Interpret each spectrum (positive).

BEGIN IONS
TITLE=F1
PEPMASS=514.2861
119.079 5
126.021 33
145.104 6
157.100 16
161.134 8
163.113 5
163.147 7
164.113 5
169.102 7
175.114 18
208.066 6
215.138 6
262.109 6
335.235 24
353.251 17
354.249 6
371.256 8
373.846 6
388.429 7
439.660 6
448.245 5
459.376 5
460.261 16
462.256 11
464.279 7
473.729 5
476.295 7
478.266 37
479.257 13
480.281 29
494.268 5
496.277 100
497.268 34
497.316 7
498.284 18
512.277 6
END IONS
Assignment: Composition C26H44NO7S+; not identified further. This scan alone may not settle the call. Retention 235 s.

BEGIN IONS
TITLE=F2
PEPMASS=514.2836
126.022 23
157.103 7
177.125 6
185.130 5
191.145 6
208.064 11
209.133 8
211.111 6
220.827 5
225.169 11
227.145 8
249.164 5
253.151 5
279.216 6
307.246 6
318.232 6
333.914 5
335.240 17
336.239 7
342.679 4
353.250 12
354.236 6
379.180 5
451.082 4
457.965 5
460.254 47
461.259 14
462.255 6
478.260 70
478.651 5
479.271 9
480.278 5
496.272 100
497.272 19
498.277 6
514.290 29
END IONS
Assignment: C26H44NO7S+; most likely C26H43NO7S as [M+H]+. No structure assigned. Retention 243 s.

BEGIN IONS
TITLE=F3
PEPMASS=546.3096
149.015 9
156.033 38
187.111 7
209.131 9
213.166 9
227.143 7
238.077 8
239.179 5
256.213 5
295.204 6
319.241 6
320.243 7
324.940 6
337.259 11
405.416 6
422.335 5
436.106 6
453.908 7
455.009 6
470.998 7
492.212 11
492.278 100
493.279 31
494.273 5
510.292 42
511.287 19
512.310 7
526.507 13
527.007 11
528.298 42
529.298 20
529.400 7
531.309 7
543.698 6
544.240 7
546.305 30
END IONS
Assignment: Precursor loses H2O to 528.298, 3 H2O to 492.278. Retention 244 s.

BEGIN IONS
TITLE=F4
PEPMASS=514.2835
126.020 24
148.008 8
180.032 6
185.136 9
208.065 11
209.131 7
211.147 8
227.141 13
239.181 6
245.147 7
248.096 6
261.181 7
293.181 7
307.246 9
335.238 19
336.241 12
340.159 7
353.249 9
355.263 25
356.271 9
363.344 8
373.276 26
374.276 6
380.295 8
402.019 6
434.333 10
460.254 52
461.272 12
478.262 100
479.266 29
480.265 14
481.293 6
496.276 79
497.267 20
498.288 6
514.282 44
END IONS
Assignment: C26H44NO7S+; most likely C26H43NO7S as [M+H]+. No structure assigned. Likely class: Steroids and steroid derivatives. Confidence 0.80. Retention 245 s.
Ranked candidates for C26H43NO7S [M+H]+: 7-oxo-taurodeoxycholate, CC(CCC(=O)NCCS(=O)(=O)O)C1CCC2C3C(=O)CC4CC(O)CCC4(C)C3CC(O)C12C 0.40 | CC(CCC(=O)NCCS(=O)(=O)O)C1CCC2C3C(O)CC4CC(O)CCC4(C)C3CC(=O)C12C 0.04 | CC(CCC(=O)NCCS(=O)(=O)O)C1CCC23C4C(CC(O)C12C)C1(C)CCC(O)CC1CC43O 0.03 | other 0.53
Fragment ions: 514.282 = C26H44NO7S+ precursor | 496.276 = C26H42NO6S+ (H2O lost) | 478.262 = C26H40NO5S+ (2 H2O lost) | 460.254 = C26H38NO4S+ (3 H2O lost) | 373.276 = C24H37O3+ | 355.263 = C24H35O2+ | 353.249 = C24H33O2+ | 340.159 = C17H26NO4S+ | 335.238 = C24H31O+ | 307.246 = C20H35S+ | 248.096 = C10H18NO4S+ | 239.181 = C18H23+ | 208.065 = C7H14NO4S+ | 185.136 = C11H21S+ | 126.020 = C5H4NO3+

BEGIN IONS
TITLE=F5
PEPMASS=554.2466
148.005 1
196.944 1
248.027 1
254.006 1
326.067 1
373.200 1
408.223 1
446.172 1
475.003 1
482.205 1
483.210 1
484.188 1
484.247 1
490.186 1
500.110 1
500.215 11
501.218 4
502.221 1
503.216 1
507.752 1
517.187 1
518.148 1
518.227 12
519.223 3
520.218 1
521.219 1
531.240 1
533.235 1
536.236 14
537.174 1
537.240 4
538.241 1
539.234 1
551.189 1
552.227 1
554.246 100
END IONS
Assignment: Precursor loses H2O to 536.236, 2 H2O to 518.227, 3 H2O to 500.215. Retention 248 s.

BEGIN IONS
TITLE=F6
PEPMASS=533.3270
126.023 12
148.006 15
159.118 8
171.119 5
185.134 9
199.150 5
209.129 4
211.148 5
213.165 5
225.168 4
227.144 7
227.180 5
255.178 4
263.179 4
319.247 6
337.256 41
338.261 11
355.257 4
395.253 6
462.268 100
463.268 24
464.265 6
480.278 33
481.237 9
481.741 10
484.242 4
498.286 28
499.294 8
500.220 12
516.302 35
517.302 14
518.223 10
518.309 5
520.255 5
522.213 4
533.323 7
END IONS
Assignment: Tentatively taurohyocholic acid, CC(CCC(=O)NCCS(=O)(=O)O)C1CCC2C3C(O)C(O)C4CC(O)CCC4(C)C3CCC12C or a related isomer (C26H45NO7S, [M+NH4]+). Likely class: Steroids and steroid derivatives. This scan alone may not settle the call. Confidence 0.53. Retention 248 s.
Ranked candidates for C26H45NO7S [M+NH4]+: taurohyocholic acid, CC(CCC(=O)NCCS(=O)(=O)O)C1CCC2C3C(O)C(O)C4CC(O)CCC4(C)C3CCC12C 0.13 | other 0.87
Fragment ions: 533.323 = C26H49N2O7S+ precursor | 516.302 = C26H46NO7S+ (NH3 lost) | 480.278 = C26H42NO5S+ (2 H2O + NH3 lost) | 462.268 = C26H40NO4S+ (H9NO3 lost) | 337.256 = C21H37OS+ | 319.247 = C21H35S+ | 255.178 = C15H27OS+ | 227.180 = C17H23+ | 227.144 = C16H19O+ | 225.168 = C14H25S+ | 211.148 = C16H19+ | 209.129 = C11H17N2O2+ | 126.023 = C2H8NO3S+

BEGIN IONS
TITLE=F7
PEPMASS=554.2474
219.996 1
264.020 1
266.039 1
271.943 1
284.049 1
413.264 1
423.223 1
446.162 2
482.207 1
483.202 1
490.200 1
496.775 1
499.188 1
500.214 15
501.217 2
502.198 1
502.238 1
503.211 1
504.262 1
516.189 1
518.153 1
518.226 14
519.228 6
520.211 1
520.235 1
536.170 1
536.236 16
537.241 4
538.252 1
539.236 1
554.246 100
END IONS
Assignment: Precursor loses H2O to 536.236, 2 H2O to 518.226, 3 H2O to 500.214. Retention 249 s.

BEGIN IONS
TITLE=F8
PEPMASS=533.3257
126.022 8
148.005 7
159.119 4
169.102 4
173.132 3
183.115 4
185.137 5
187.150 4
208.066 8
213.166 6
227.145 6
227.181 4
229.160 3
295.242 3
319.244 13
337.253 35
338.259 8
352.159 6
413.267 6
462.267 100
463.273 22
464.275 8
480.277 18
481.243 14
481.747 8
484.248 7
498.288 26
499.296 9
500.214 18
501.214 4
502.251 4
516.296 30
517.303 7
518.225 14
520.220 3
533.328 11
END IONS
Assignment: Likely Taurocholic acid, CC(CCC(=O)NCCS(=O)(=O)O)C1CCC2C3C(O)CC4CC(O)CCC4(C)C3CC(O)C12C or a close isomer (C26H45NO7S, [M+NH4]+). Likely class: Steroids and steroid derivatives. Confidence 0.83. Retention 249 s.
Ranked candidates for C26H45NO7S [M+NH4]+: Taurocholic acid, CC(CCC(=O)NCCS(=O)(=O)O)C1CCC2C3C(O)CC4CC(O)CCC4(C)C3CC(O)C12C 0.21 | CC(CCC(=O)NCCS(=O)(=O)O)C1CCC2C3(O)CCC4CC(O)CCC4(C)C3CC(O)C12C 0.09 | CC(CCC(=O)NCCS(=O)(=O)O)C1CCC2C3C(O)CC4CC(O)CCC4(C)C3(O)CCC12C 0.05 | CC1CC(O)CC2CC(O)C3C(CC(O)C4(C)C(C(C)CCC(=O)NCCS(=O)(=O)O)CCC34)C12 0.05 | CC(CCC(=O)NCCS(=O)(=O)O)C1C(O)CC2C3C(O)CC4CC(O)CCC4(C)C3CCC21C 0.04 | other 0.56
Fragment ions: 533.328 = C26H49N2O7S+ precursor | 498.288 = C26H44NO6S+ (H2O + NH3 lost) | 480.277 = C26H42NO5S+ (2 H2O + NH3 lost) | 413.267 = C21H37N2O6+ | 319.244 = C24H31+ | 227.181 = C17H23+ | 185.137 = C11H21S+ | 126.022 = C2H8NO3S+

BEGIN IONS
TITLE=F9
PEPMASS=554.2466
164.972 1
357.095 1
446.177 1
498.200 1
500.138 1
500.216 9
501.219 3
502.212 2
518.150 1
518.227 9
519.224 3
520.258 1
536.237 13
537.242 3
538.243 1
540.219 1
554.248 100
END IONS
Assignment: Precursor loses H2O to 536.237, 2 H2O to 518.227, 3 H2O to 500.216. Retention 251 s.

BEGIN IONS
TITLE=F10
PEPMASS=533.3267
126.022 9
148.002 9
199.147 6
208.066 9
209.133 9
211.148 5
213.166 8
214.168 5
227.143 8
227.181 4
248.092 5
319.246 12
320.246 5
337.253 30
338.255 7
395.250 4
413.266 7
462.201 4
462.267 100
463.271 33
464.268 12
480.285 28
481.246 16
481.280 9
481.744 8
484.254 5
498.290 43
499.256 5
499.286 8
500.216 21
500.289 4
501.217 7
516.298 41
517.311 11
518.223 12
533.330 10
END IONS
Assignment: Likely Taurocholic acid, CC(CCC(=O)NCCS(=O)(=O)O)C1CCC2C3C(O)CC4CC(O)CCC4(C)C3CC(O)C12C or a close isomer (C26H45NO7S, [M+NH4]+). Likely class: Steroids and steroid derivatives. Confidence 0.83. Retention 252 s.
Ranked candidates for C26H45NO7S [M+NH4]+: Taurocholic acid, CC(CCC(=O)NCCS(=O)(=O)O)C1CCC2C3C(O)CC4CC(O)CCC4(C)C3CC(O)C12C 0.21 | CC(CCC(=O)NCCS(=O)(=O)O)C1CCC2C3(O)CCC4CC(O)CCC4(C)C3CC(O)C12C 0.09 | CC(CCC(=O)NCCS(=O)(=O)O)C1CCC2C3C(O)CC4CC(O)CCC4(C)C3(O)CCC12C 0.05 | CC1CC(O)CC2CC(O)C3C(CC(O)C4(C)C(C(C)CCC(=O)NCCS(=O)(=O)O)CCC34)C12 0.05 | CC(CCC(=O)NCCS(=O)(=O)O)C1C(O)CC2C3C(O)CC4CC(O)CCC4(C)C3CCC21C 0.04 | other 0.56
Fragment ions: 533.330 = C26H49N2O7S+ precursor | 517.311 = C26H47NO7S+• | 499.286 = C25H43N2O6S+ (CH6O lost) | 498.290 = C26H44NO6S+ (H2O + NH3 lost) | 464.268 = C22H42NO7S+ (C4H7N lost) | 462.267 = C26H40NO4S+ (H9NO3 lost) | 413.266 = C21H37N2O6+ | 319.246 = C21H35S+ | 248.092 = C13H14NO4+ | 227.181 = C17H23+ | 227.143 = C16H19O+ | 126.022 = C2H8NO3S+

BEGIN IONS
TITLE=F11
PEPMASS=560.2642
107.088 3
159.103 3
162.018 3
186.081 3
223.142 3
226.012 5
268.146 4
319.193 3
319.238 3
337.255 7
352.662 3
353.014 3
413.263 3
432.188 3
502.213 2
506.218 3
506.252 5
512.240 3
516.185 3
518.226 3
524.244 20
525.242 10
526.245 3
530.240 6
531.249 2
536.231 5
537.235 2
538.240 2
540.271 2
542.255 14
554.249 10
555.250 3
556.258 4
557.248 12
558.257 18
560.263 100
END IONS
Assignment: Precursor loses H2O to 542.255, 2 H2O to 524.244. Retention 255 s.

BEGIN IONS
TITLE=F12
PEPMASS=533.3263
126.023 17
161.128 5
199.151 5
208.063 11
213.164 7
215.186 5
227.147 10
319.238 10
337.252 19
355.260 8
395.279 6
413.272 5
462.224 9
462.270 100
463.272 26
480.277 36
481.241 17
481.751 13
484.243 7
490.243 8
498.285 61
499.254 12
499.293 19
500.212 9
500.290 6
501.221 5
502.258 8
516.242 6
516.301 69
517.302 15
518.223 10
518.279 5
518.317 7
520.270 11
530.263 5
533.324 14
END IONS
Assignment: Tentatively Taurocholic acid, CC(CCC(=O)NCCS(=O)(=O)O)C1CCC2C3C(O)CC4CC(O)CCC4(C)C3CC(O)C12C or a related isomer (C26H45NO7S, [M+NH4]+). Likely class: Steroids and steroid derivatives. This scan alone may not settle the call. Confidence 0.55. Retention 255 s.
Fragment ions: 533.324 = C26H49N2O7S+ precursor | 516.301 = C26H46NO7S+ (NH3 lost) | 480.277 = C26H42NO5S+ (2 H2O + NH3 lost) | 462.270 = C26H40NO4S+ (H9NO3 lost) | 413.272 = C23H41O4S+ | 395.279 = C23H39O5+ | 355.260 = C19H35N2O4+ | 337.252 = C16H37N2O3S+ | 319.238 = C19H31N2O2+ | 227.147 = C13H23OS+ | 213.164 = C16H21+ | 208.063 = C13H8N2O+• | 199.151 = C12H23S+ | 126.023 = C2H8NO3S+

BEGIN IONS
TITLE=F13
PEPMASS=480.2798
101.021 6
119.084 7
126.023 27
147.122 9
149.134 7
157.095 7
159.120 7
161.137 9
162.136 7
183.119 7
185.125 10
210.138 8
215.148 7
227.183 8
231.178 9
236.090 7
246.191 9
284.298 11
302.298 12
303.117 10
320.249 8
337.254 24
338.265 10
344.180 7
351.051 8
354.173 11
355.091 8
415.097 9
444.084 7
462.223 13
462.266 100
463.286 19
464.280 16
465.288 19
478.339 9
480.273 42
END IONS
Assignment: Best ion formula, uncertain: C26H42NO5S+. Possibly formed in the source. Retention 256 s.

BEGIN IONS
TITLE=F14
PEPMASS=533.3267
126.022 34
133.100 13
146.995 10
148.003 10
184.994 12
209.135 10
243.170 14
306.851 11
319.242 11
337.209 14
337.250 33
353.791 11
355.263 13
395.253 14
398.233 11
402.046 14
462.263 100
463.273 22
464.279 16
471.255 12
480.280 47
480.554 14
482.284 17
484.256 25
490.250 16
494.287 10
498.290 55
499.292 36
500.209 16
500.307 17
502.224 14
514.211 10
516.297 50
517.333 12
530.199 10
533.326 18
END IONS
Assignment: Composition C26H49N2O7S+; not identified further. Retention 256 s.

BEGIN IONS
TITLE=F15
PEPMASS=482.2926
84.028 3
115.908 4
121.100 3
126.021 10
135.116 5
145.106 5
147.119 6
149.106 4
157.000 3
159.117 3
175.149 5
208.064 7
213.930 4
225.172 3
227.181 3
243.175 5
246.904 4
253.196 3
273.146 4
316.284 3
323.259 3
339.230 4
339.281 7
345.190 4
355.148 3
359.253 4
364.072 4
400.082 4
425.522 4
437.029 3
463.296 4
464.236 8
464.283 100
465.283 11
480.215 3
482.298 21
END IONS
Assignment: Precursor loses H2O to 464.283. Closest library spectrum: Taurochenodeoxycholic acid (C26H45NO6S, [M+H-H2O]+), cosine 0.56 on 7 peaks; too weak to name it. Retention 264 s.

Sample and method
Sample origin: Mus musculus
Instrument: maXis
Preparation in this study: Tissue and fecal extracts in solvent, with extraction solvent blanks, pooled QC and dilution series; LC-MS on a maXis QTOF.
Sample metadata: treatment: control with PIC; material: fetal intestine
Study: CalTech murine model autism study
